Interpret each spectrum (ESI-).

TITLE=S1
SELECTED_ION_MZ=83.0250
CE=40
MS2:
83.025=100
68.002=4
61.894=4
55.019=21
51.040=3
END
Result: C3H3N2O-; most likely C3H4N2O as [M-H]-. No structure assigned. Elutes at 290 s.

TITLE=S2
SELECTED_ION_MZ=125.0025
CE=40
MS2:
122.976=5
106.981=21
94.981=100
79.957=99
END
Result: CH5N2O3S-; most likely CH6N2O3S as [M-H]-. No structure assigned. The spectrum may be mixed. Elutes at 285 s.

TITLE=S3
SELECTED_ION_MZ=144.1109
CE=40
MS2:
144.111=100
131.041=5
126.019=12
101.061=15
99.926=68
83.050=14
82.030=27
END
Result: Not annotated. The spectrum may be mixed. Elutes at 288 s.

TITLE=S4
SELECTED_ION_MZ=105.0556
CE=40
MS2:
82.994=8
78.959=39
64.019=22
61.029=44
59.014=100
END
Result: Neutral losses: C2H6O to 59.014. Elutes at 286 s.

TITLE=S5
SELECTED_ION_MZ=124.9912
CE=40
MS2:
124.991=100 = C2H5O4S- (precursor)
122.975=1
106.981=8 = C2H3O3S- loss of H2O
94.981=32 = CH3O3S- loss of CH2O
79.957=32
END
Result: [M-H]- of C2H6O4S, probably Isethionic acid, O=S(=O)(O)CCO. Class: Organic sulfonic acids and derivatives. Estimated probability 0.88. Elutes at 289 s.
Possible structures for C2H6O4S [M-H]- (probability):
  Isethionic acid, O=S(=O)(O)CCO (88%)
  other (12%)

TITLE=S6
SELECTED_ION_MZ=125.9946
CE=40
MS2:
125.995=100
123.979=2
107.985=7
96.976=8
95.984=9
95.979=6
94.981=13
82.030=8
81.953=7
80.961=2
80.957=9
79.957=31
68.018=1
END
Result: Ion formula C2H5O4S-; adduct and structure open. What was isolated is the M+1 isotope of that ion. Elutes at 288 s.

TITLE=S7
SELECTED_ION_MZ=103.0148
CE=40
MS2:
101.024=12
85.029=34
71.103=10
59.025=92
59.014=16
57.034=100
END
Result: C2H3N2O3-; most likely C2H4N2O3 as [M-H]-. No structure assigned. The spectrum may be mixed. Elutes at 289 s.

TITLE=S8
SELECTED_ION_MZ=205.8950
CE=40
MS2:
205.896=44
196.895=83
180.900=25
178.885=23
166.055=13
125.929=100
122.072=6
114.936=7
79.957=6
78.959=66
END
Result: Likely inorganic or metal-containing ion. Estimated probability 0.80. Elutes at 285 s.

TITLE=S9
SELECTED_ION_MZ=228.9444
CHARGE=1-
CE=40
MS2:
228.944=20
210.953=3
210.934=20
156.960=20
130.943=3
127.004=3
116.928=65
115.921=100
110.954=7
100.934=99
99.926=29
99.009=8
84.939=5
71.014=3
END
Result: Likely inorganic or metal-containing ion. Estimated probability 0.80. Elutes at 288 s.

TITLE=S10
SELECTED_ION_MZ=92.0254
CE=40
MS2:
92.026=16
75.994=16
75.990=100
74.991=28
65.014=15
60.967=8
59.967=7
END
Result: Tentative composition C4H2N3-. May be an in-source fragment. Much of the strong signal is not assigned to this ion. Elutes at 290 s.

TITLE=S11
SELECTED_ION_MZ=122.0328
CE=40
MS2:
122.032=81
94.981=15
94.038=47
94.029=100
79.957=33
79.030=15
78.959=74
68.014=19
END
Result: Neutral losses: CO to 94.038. Elutes at 285 s.

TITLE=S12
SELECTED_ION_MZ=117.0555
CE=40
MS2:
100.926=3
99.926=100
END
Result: Tentative composition C5H9O3-. This ion alone may not settle the call. The spectrum may be mixed. Elutes at 285 s.

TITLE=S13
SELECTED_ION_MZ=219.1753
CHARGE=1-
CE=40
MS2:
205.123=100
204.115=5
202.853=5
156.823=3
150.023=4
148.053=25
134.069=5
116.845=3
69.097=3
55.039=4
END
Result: Tentative composition C15H23O-. Much of the strong signal is not assigned to this ion. Elutes at 287 s.

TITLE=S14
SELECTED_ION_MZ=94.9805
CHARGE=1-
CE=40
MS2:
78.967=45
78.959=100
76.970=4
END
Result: Likely inorganic or metal-containing ion. Estimated probability 0.80. Elutes at 286 s.

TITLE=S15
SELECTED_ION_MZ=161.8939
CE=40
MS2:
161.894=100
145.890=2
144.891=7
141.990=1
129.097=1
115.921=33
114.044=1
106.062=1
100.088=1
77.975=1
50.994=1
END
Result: Likely inorganic or metal-containing ion. Estimated probability 0.80. Elutes at 289 s.

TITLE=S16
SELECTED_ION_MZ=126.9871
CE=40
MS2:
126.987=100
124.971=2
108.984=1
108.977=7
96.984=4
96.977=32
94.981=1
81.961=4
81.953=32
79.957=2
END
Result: Likely inorganic or metal-containing ion. Estimated probability 0.80. Elutes at 286 s.

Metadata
Instrument: Thermo Q Exactive HF-X Orbitrap
Preparation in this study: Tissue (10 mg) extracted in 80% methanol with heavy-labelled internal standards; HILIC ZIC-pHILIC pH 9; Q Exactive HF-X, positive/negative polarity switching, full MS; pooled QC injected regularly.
Sample metadata: method: data-dependent MS/MS, negative mode; run type: pooled QC; material: Brain; chromatography: HILIC; SeQuant ZIC- pHILIC (150 x 2.1mm,5um)
Title: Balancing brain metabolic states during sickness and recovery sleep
